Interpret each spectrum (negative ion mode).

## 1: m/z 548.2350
Major (> 25 %)	59.014 [C2H3O2-] / 61.988
Minor (≤ 25 %)	71.014 [C3H3O2-] / 89.024 [C3H5O3-] / 101.024 [C4H5O3-]
-> Tentative composition C24H38NO13-. Collision energy 27.5.

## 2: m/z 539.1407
Major (> 25 %)	136.017 [C7H4O3-•] / 150.032 [C8H6O3-•] / 151.040 [C8H7O3-] / 165.056 [C9H9O3-] / 407.134
Minor (≤ 25 %)	59.014 [C2H3O2-] / 87.009 [C3H3O3-] / 134.037 [C8H6O2-•] / 149.061 [C9H9O2-] / 299.093 [C17H15O5-]
-> C24H27O14-; most likely C24H28O14 as [M-H]-. No structure assigned. Collision energy 27.5.

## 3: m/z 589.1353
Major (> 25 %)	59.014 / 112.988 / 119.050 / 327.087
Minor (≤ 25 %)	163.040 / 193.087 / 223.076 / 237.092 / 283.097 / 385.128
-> Low-mass fragments fit 119.050 C8H7O-, 59.014 C2H3O2-. No formula scored well. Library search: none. Collision energy 27.5.

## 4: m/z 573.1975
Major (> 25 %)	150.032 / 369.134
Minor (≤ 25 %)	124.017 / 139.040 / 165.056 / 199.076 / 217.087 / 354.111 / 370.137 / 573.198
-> C29H33O12-; most likely C29H34O12 as [M-H]-. No structure assigned. Collision energy 27.5.

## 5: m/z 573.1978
Major (> 25 %)	59.014 [C2H3O2-] / 177.092 [C11H13O2-] / 284.069 / 369.134
Minor (≤ 25 %)	150.032 [C8H6O3-•] / 159.081 [C11H11O-] / 176.012 / 191.035 [C10H7O4-] / 299.092 [C17H15O5-] / 573.198 [precursor]
-> C29H33O12-; most likely C29H34O12 as [M-H]-. No structure assigned. Collision energy 27.5.

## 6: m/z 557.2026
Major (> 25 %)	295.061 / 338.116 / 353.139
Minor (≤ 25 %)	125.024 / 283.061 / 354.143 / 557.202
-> C29H33O11-; most likely C29H34O11 as [M-H]-. No structure assigned. Collision energy 27.5.

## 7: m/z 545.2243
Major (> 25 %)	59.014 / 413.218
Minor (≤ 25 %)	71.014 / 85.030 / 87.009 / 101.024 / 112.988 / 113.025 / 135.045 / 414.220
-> C25H37O13-; most likely C25H38O13 as [M-H]-. No structure assigned. Collision energy 27.5.

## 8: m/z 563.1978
Major (> 25 %)	59.014 [C2H3O2-] / 71.014 [C3H3O2-] / 89.024 [C3H5O3-] / 99.009 [C4H3O3-] / 135.045 [C8H7O2-] / 149.046 [C5H9O5-] / 179.035 [C9H7O4-] / 329.139 / 341.088 [C15H17O9-]
Minor (≤ 25 %)	183.102 [C10H15O3-]
-> Tentative composition C24H35O15-. Collision energy 27.5.

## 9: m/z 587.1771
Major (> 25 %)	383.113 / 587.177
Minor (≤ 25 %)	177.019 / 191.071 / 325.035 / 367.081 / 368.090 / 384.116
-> C29H31O13-; most likely C29H32O13 as [M-H]-. No structure assigned. Collision energy 27.5.

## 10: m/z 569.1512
Major (> 25 %)	150.032 [C8H6O3-•] / 165.056 [C9H9O3-] / 166.027 [C8H6O4-•] / 181.051 [C9H9O4-] / 437.145
Minor (≤ 25 %)	59.014 [C2H3O2-] / 87.009 [C3H3O3-] / 149.024 [C8H5O3-] / 151.004 / 195.066 [C10H11O4-]
-> C25H29O15-; most likely C25H30O15 as [M-H]-. No structure assigned. Collision energy 27.5.

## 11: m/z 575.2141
Major (> 25 %)	59.014 [C2H3O2-] / 150.032 [C8H6O3-•] / 371.150
Minor (≤ 25 %)	61.988 / 135.045 [C8H7O2-] / 149.061 [C9H9O2-] / 165.056 [C9H9O3-] / 201.092 [C13H13O2-] / 219.103 [C13H15O3-] / 575.213 [precursor]
-> C29H35O12-; most likely C29H36O12 as [M-H]-. No structure assigned. Collision energy 27.5.

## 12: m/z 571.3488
Major (> 25 %)	59.014 [C2H3O2-] / 277.217 [C18H29O2-]
Minor (≤ 25 %)	71.014 [C3H3O2-] / 251.114 [C10H19O7-] / 278.221
-> Tentative composition C30H51O10-. Collision energy 27.5.

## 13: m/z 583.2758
Major (> 25 %)	59.014 [C2H3O2-]
Minor (≤ 25 %)	61.988 / 71.014 [C3H3O2-] / 112.988 [C4HO4-] / 134.037 [C8H6O2-•] / 193.051 [C10H9O4-] / 219.175 [C15H23O-] / 233.045 [C12H9O5-] / 307.047 [C14H11O8-] / 335.223 [C20H31O4-]
-> Tentative composition C29H43O12-. Collision energy 27.5.

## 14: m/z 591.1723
Major (> 25 %)	282.053 [C16H10O5-•] / 297.077 [C17H13O5-]
Minor (≤ 25 %)	59.014 [C2H3O2-] / 150.032 / 239.035 / 254.058 [C15H10O4-•] / 267.030 / 298.080 / 311.092 [C18H15O5-] / 387.145 [C21H23O7-]
-> [M-H]- of C28H32O14; a weak lead is COc1ccc(-c2coc3cc(OC4OC(COC5OCC(O)(CO)C5O)C(O)C(O)C4O)c(OC)cc3c2=O)cc1 or something close to it. Collision energy 27.5.

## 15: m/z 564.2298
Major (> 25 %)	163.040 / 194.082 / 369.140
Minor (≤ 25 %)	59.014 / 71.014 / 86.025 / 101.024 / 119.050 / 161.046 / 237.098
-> Low-mass fragments fit 161.046 C6H9O5-, 101.024 C4H5O3-, 86.025 C3H4NO2-, 71.014 C3H3O2-, 59.014 C2H3O2-. No formula scored well. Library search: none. Collision energy 27.5.

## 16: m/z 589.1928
Major (> 25 %)	193.087 [C11H13O3-]
Minor (≤ 25 %)	57.034 [C3H5O-] / 109.066 [C7H9O-] / 124.017 [C6H4O3-•] / 125.097 [C8H13O-] / 149.097 [C10H13O-] / 194.090 / 589.193 [precursor]
-> Tentative composition C29H33O13-. Collision energy 27.5.

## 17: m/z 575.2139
Major (> 25 %)	150.032 [C8H6O3-•] / 219.102 [C13H15O3-] / 371.150
Minor (≤ 25 %)	59.014 [C2H3O2-] / 135.045 [C8H7O2-] / 149.061 [C9H9O2-] / 165.056 [C9H9O3-] / 205.087 [C12H13O3-] / 515.192 / 575.214 [precursor]
-> Ion formula C29H35O12-; adduct and structure open. Collision energy 27.5.

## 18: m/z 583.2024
Major (> 25 %)	61.988 / 108.022 [C6H4O2-•] / 152.012 [C7H4O4-•] / 417.104 / 583.203 [precursor]
Minor (≤ 25 %)	59.014 [C2H3O2-] / 109.030 [C6H5O2-] / 150.032 [C8H6O3-•] / 165.056 [C9H9O3-] / 399.093
-> Tentative composition C27H35O14-. Collision energy 27.5.

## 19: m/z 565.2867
Major (> 25 %)	255.030 / 271.025 / 300.028
Minor (≤ 25 %)	59.014 [C2H3O2-] / 61.988 / 89.024 [C3H5O3-] / 149.046 [C5H9O5-] / 243.030 [C13H7O5-] / 301.032 / 505.264
-> Tentative composition C26H45O13-. Collision energy 27.5.

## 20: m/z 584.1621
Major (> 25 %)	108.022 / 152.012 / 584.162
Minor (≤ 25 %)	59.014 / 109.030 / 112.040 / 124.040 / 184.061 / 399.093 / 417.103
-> Low-mass fragments fit 124.040 C6H6NO2-, 112.040 C5H6NO2-, 109.030 C6H5O2-, 59.014 C2H3O2-. No formula scored well. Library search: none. Collision energy 27.5.

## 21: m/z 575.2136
Major (> 25 %)	149.061 [C9H9O2-] / 150.032 [C8H6O3-•] / 371.150
Minor (≤ 25 %)	59.014 [C2H3O2-] / 123.045 [C7H7O2-] / 135.045 [C8H7O2-] / 165.056 [C9H9O3-] / 201.092 [C13H13O2-] / 219.103 [C13H15O3-] / 575.213 [precursor]
-> C29H35O12-; most likely C29H36O12 as [M-H]-. No structure assigned. Collision energy 27.5.

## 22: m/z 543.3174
Major (> 25 %)	59.014 [C2H3O2-] / 83.050 [C5H7O-] / 111.045 [C6H7O2-] / 141.092 [C8H13O2-] / 455.339 [C26H47O6- loss of C2O4] / 543.317 [precursor]
Minor (≤ 25 %)	71.014 [C3H3O2-] / 73.029 [C3H5O2-] / 127.040 [C6H7O3-] / 499.326
-> Tentative composition C28H47O10-. Collision energy 27.5.

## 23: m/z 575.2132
Major (> 25 %)	371.150
Minor (≤ 25 %)	123.045 [C7H7O2-] / 135.045 [C8H7O2-] / 149.061 [C9H9O2-] / 150.032 [C8H6O3-•] / 165.056 [C9H9O3-] / 193.087 [C11H13O3-] / 219.102 [C13H15O3-] / 372.153 / 575.214 [precursor]
-> C29H35O12-; most likely C29H36O12 as [M-H]-. No structure assigned. Collision energy 27.5.

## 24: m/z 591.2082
Major (> 25 %)	150.032 [C8H6O3-•] / 165.056 [C9H9O3-] / 203.071 [C12H11O3-] / 217.087 [C13H13O3-] / 369.134 / 387.145 [C21H23O7-] / 591.208 [precursor]
Minor (≤ 25 %)	59.014 [C2H3O2-] / 163.040 [C9H7O3-] / 354.111
-> C29H35O13-; most likely C29H36O13 as [M-H]-. No structure assigned. Collision energy 27.5.

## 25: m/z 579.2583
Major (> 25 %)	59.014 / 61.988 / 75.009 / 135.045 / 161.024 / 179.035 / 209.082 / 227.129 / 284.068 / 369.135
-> Low-mass fragments fit 75.009 C2H3O3-, 59.014 C2H3O2-. No formula scored well. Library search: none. Collision energy 27.5.

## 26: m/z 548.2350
Major (> 25 %)	59.014 [C2H3O2-] / 61.988
Minor (≤ 25 %)	71.014 [C3H3O2-] / 73.030 [C3H5O2-] / 89.025 [C3H5O3-] / 99.009 [C4H3O3-] / 101.024 [C4H5O3-] / 113.024 [C5H5O3-] / 149.046 [C5H9O5-] / 191.056 [C7H11O6-]
-> Tentative composition C24H38NO13-. Collision energy 27.5.

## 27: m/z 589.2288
Major (> 25 %)	218.095 [C13H14O3-•] / 385.166
Minor (≤ 25 %)	150.032 [C8H6O3-•] / 165.056 [C9H9O3-] / 193.087 [C11H13O3-] / 204.079 [C12H12O3-•] / 233.118 [C14H17O3-] / 370.142 / 386.169 / 589.230 [precursor]
-> C30H37O12-; most likely C30H38O12 as [M-H]-. No structure assigned. Collision energy 27.5.

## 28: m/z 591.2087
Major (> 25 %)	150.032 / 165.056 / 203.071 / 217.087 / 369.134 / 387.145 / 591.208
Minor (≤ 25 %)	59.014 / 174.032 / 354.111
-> C29H35O13-; most likely C29H36O13 as [M-H]-. No structure assigned. Collision energy 27.5.

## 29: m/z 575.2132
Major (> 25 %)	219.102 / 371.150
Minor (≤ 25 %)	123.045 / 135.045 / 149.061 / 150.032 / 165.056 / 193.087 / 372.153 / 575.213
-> C29H35O12-; most likely C29H36O12 as [M-H]-. No structure assigned. Collision energy 27.5.

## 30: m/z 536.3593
Major (> 25 %)	61.988
Minor (≤ 25 %)	59.014 [C2H3O2-]
-> Tentative composition C30H50NO7-. Collision energy 27.5.

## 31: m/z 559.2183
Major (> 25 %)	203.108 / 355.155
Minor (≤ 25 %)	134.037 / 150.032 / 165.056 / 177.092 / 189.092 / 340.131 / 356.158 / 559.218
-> C29H35O11-; most likely C29H36O11 as [M-H]-. No structure assigned. Collision energy 27.5.

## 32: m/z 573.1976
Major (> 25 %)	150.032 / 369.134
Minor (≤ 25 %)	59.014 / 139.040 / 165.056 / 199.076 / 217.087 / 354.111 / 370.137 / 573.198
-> C29H33O12-; most likely C29H34O12 as [M-H]-. No structure assigned. Collision energy 27.5.

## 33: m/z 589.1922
Major (> 25 %)	193.087 [C11H13O3-] / 589.193 [precursor]
Minor (≤ 25 %)	57.034 [C3H5O-] / 59.014 [C2H3O2-] / 124.017 [C6H4O3-•] / 125.097 [C8H13O-] / 149.097 [C10H13O-] / 176.012 / 191.035 [C10H7O4-] / 385.129
-> Tentative composition C29H33O13-. Collision energy 27.5.

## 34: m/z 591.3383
Major (> 25 %)	59.014 [C2H3O2-] / 487.328 [C26H47O8-]
Minor (≤ 25 %)	71.014 [C3H3O2-] / 85.029 [C4H5O2-] / 101.025 [C4H5O3-] / 113.024 [C5H5O3-] / 150.032 / 161.045 [C6H9O5-] / 343.285 / 505.338
-> C29H51O12-; most likely C29H52O12 as [M-H]-. No structure assigned. Collision energy 27.5.

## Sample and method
Source given for the study: Pterocarpus macrocarpus
Acquired on: Q Exactive
Data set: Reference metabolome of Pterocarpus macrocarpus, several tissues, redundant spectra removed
